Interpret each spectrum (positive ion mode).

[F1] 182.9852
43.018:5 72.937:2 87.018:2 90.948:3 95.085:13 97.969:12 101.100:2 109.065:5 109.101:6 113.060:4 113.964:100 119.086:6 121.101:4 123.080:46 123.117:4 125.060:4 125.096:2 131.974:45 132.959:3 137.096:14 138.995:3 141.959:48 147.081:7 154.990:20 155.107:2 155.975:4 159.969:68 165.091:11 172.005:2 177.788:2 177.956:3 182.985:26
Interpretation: Precursor loses CO to 154.990. Observed at 7.1 min.

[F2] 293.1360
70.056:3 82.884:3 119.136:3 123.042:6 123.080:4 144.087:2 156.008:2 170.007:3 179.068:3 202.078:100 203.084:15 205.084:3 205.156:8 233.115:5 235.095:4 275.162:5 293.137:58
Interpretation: Ion formula C14H22NaO5+; adduct and structure open. Another ion of the same compound would help confirm this. Observed at 7.1 min.

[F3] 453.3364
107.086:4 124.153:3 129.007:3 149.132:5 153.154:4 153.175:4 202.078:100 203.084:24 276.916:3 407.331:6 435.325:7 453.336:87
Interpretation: Likely formula C30H44O3 ([M+H]+, ion C30H45O3+). Likely class: Prenol lipids. (p = 0.72). Observed at 7.1 min.
Assigned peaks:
107.086 = C8H11+
149.132 = C11H17+
407.331 = C29H43O+ (loss of CH2O2)
435.325 = C30H43O2+ (loss of H2O)
453.336 = C30H45O3+ (precursor)

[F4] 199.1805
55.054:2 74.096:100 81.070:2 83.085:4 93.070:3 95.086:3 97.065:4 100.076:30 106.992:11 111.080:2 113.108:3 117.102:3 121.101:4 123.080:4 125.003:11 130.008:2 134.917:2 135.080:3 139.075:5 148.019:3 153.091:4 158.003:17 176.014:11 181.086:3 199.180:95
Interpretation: Tentatively 3-cyclohexyl-1,1-diethylurea, CCN(CC)C(=O)NC1CCCCC1 or a related isomer (C11H22N2O, [M+H]+). Likely class: Organic carbonic acids and derivatives. (p = 0.50). Observed at 7.1 min.
Assigned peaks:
74.096 = C4H12N+ (loss of C7H11NO)
83.085 = C6H11+ (loss of C5H12N2O)
97.065 = C6H9O+ (loss of C5H14N2)
100.076 = C5H10NO+ (loss of C6H13N)
199.180 = C11H23N2O+ (precursor)
Candidates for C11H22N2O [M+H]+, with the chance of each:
47% 3-cyclohexyl-1,1-diethylurea, CCN(CC)C(=O)NC1CCCCC1
53% something else

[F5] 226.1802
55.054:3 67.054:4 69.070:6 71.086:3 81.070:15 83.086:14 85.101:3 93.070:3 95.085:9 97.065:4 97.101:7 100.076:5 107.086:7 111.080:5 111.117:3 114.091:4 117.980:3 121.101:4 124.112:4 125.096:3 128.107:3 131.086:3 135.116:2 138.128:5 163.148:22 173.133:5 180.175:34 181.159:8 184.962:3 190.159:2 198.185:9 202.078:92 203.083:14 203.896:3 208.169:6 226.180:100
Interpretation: Ion formula C13H24NO2+; adduct and structure open. Observed at 7.1 min.

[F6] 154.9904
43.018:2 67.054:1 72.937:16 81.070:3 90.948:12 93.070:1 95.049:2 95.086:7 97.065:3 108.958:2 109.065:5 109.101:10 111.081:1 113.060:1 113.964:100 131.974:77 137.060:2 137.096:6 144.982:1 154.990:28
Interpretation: Probably not a sample metabolite as such: iron adduct ion, FeC4H7N2O+. (p = 0.92). Observed at 7.1 min.

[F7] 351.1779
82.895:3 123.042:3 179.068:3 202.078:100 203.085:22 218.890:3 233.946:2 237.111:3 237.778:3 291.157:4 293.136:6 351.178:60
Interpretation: Ion formula probably C17H28NaO6+. This spectrum alone may not be enough to confirm it. Observed at 7.1 min.

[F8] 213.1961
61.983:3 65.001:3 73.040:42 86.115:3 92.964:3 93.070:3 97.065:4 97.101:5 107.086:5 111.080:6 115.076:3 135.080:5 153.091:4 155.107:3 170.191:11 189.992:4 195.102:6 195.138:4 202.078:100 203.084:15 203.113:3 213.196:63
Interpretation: Likely formula C12H24N2O ([M+H]+, ion C12H25N2O+). Observed at 7.2 min.

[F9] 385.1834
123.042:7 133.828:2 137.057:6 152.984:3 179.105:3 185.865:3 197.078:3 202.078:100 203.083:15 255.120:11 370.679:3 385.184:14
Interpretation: Ion formula probably C17H30NaO8+. Observed at 7.1 min.

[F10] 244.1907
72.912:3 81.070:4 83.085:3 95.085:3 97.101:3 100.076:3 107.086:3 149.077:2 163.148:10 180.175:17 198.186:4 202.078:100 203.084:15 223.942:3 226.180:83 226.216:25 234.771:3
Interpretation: Likely formula C13H25NO3 ([M+H]+, ion C13H26NO3+). Much of the strong signal is not assigned to this ion. Observed at 7.1 min.

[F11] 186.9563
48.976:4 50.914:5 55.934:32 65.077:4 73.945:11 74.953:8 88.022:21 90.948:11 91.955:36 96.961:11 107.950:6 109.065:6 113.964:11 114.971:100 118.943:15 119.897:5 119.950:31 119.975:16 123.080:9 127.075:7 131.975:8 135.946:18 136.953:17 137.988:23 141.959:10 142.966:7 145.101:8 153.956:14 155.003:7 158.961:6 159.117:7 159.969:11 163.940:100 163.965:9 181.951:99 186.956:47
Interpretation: Likely inorganic or metal-containing ion. (p = 0.80). Observed at 7.1 min.

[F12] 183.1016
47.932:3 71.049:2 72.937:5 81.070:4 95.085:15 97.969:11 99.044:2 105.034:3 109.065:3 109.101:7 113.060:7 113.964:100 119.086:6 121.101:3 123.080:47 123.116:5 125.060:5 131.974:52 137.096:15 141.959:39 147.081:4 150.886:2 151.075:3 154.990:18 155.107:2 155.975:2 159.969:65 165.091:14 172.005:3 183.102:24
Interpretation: Ion formula C10H15O3+; adduct and structure open. This scan alone may not settle the call. Much of the strong signal is not assigned to this ion. Observed at 7.1 min.

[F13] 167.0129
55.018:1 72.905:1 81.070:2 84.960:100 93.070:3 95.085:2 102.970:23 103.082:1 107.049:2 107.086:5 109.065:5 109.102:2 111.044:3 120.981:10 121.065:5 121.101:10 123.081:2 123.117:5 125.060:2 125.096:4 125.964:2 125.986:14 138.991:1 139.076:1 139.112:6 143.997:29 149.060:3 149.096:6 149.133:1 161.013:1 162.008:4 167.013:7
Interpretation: Likely inorganic or metal-containing ion. (p = 0.80). Observed at 7.1 min.

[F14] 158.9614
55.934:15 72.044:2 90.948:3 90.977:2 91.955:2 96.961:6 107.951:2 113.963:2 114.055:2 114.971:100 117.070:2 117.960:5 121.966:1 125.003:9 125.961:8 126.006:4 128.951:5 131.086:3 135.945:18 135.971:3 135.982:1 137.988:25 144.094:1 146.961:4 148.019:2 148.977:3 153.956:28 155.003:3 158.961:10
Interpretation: Likely inorganic or metal-containing ion. (p = 0.80). Observed at 7.2 min.

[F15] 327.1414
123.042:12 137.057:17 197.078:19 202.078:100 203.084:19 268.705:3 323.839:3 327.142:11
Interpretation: Ion formula probably C14H24NaO7+. Much of the strong signal is not assigned to this ion. Observed at 7.1 min.

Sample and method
MS platform: Orbitrap Exploris 480
This injection: method: Pos mode, MS2, Orbitrap Exploris 480, C18; run type: blank
Project: DOM Interlab Ring Trial LCMS - Lab 26
Accession: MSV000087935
